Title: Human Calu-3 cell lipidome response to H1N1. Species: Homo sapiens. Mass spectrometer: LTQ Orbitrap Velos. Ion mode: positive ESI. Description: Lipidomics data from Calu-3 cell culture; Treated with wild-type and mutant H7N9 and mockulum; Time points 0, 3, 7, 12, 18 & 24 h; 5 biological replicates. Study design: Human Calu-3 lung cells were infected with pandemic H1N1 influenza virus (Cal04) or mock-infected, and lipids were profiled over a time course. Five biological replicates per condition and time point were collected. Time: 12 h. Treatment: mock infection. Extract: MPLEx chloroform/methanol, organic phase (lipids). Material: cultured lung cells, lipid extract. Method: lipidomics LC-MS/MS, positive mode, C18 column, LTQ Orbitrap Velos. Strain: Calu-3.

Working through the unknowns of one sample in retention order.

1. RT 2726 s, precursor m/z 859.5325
{264.992, 3} {282.982, 100}(C5H9NaO10P+) {577.577, 36} {599.571, 39}(C39H76NaO2+) {617.676, 5}
Result: Likely formula C43H81O13P ([M+Na]+, ion C43H81NaO13P+). Class: Glycerophospholipids. This scan alone may not settle the call. Confidence 0.82.

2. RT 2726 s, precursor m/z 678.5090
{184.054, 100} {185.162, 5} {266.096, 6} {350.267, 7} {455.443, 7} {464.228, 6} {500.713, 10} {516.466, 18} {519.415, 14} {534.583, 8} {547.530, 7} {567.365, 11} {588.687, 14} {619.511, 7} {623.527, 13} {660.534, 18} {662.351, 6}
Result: Tentative composition C36H73NO8P+. This scan alone may not settle the call.

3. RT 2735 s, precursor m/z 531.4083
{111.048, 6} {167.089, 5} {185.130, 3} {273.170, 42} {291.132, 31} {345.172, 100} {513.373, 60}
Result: Tentative composition C30H59O5S+. This scan alone may not settle the call. Much of the strong signal is not assigned to this ion.

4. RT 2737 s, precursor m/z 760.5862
{183.938, 75} {575.521, 100}(C41H67O+ (loss of CH16NO7P)) {619.500, 9} {662.517, 3} {699.488, 11} {701.605, 3} {742.567, 13}
Result: Tentative composition C42H83NO8P+. Class: Glycerophospholipids. Confidence 0.77.

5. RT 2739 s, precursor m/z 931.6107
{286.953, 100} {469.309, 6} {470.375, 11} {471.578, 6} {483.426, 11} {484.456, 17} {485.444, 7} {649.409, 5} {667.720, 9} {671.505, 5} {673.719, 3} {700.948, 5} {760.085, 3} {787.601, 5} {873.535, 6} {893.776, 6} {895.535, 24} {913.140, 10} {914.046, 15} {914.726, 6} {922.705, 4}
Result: Tentative composition C49H89NO13P+. What was isolated is the M+1 isotope of that ion.

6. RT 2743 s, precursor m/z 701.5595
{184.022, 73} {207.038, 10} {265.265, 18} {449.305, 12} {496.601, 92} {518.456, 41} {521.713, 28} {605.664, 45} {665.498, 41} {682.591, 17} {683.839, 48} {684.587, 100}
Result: Tentative composition C39H78N2O6P+. This scan alone may not settle the call.

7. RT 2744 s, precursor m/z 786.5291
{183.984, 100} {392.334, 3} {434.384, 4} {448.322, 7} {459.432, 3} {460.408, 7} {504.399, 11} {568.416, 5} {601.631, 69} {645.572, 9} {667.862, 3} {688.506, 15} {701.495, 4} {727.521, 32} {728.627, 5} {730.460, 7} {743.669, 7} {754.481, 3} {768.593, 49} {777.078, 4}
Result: Tentative composition C42H77NO10P+.

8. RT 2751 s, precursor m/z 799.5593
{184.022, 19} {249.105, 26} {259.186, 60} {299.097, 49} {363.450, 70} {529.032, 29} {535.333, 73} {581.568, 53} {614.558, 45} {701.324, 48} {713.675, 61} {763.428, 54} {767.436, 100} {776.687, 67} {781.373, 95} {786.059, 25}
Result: Tentative composition C43H80N2O9P+. Another ion of the same compound would help confirm this.

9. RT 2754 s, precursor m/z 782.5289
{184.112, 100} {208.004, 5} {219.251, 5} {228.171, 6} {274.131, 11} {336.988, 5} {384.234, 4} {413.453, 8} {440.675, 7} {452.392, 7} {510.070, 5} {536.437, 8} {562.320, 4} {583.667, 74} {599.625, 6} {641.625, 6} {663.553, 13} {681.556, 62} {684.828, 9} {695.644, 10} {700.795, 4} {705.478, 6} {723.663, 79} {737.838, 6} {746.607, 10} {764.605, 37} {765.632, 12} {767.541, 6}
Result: Tentative composition C43H77NO9P+. This scan alone may not settle the call.

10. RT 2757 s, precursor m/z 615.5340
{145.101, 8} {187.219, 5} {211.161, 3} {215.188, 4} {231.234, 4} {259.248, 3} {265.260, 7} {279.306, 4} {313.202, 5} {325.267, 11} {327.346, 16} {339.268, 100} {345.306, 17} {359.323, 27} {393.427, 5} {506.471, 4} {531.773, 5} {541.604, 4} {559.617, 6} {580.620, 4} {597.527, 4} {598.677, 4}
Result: Ion formula C40H71O4+; adduct and structure open. This scan alone may not settle the call. Much of the strong signal is not assigned to this ion.

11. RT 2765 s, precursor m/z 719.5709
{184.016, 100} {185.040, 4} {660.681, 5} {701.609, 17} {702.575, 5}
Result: Formula candidates: C39H80N2O7P+ (47% of fragment height).

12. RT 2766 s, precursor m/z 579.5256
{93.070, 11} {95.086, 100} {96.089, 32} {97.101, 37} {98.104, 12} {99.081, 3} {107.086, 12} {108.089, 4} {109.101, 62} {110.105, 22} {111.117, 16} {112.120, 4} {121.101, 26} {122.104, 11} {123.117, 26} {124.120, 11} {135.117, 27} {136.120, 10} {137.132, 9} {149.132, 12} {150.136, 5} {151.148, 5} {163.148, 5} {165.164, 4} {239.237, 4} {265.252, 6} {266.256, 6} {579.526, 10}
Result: By mass alone: 149.132 C11H17+, 137.132 C10H17+, 135.117 C10H15+, 123.117 C9H15+, 121.101 C9H13+, 111.117 C8H15+, 109.101 C8H13+, 107.086 C8H11+, 97.101 C7H13+, 95.086 C7H11+, 93.070 C7H9+.

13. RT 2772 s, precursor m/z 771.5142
{176.992, 3} {184.073, 10}(C9H12O4+•) {195.002, 100}(C3H9NaO6P+) {577.518, 19} {599.500, 4}
Result: Tentative composition C40H77NaO10P+.

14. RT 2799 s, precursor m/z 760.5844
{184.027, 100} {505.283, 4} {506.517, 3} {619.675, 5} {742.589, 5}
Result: Ion formula C42H83NO8P+; adduct and structure open. This scan alone may not settle the call.

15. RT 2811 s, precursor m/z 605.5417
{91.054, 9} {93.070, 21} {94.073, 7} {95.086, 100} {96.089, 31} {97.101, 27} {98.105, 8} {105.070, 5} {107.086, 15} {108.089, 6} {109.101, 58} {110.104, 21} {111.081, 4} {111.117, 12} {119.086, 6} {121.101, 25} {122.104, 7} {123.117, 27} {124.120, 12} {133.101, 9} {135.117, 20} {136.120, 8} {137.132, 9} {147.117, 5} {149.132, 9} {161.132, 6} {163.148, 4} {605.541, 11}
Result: By mass alone: 161.132 C12H17+, 149.132 C11H17+, 147.117 C11H15+, 137.132 C10H17+, 135.117 C10H15+, 133.101 C10H13+, 123.117 C9H15+, 121.101 C9H13+, 119.086 C9H11+, 111.117 C8H15+, 109.101 C8H13+, 107.086 C8H11+, 97.101 C7H13+, 95.086 C7H11+, 93.070 C7H9+, 91.054 C7H7+.

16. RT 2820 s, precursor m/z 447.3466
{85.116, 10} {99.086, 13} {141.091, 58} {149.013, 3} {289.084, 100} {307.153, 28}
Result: Tentative composition C28H47O4+. This scan alone may not settle the call. Much of the strong signal is not assigned to this ion.

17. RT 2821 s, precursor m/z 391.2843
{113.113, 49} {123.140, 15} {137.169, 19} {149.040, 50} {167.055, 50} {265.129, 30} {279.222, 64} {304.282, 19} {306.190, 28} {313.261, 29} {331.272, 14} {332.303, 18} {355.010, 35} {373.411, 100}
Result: Ion formula C24H39O4+; adduct and structure open. This scan alone may not settle the call.

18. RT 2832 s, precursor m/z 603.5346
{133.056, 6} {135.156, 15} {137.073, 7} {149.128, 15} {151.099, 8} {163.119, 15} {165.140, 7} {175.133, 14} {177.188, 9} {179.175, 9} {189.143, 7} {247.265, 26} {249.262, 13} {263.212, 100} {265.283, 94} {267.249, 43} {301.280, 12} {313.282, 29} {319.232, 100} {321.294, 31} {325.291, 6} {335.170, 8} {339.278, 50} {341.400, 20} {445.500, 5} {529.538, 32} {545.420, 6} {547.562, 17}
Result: Tentative composition C39H71O4+.

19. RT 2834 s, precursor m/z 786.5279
{184.052, 100} {186.024, 8} {207.863, 11} {229.246, 7} {343.395, 6} {437.432, 15} {482.542, 5} {501.269, 6} {503.224, 3} {504.199, 11}(C22H35NO10P+) {520.859, 11} {532.522, 11} {534.093, 6} {553.193, 9} {565.434, 6} {583.493, 7}(C35H67O6+) {599.650, 8} {601.606, 5} {625.432, 11} {642.331, 16} {688.551, 54}(C42H74NO6+ (loss of H3PO4)) {699.853, 8} {742.152, 9} {768.343, 38}
Result: Tentative composition C42H77NO10P+. Confidence 0.65.
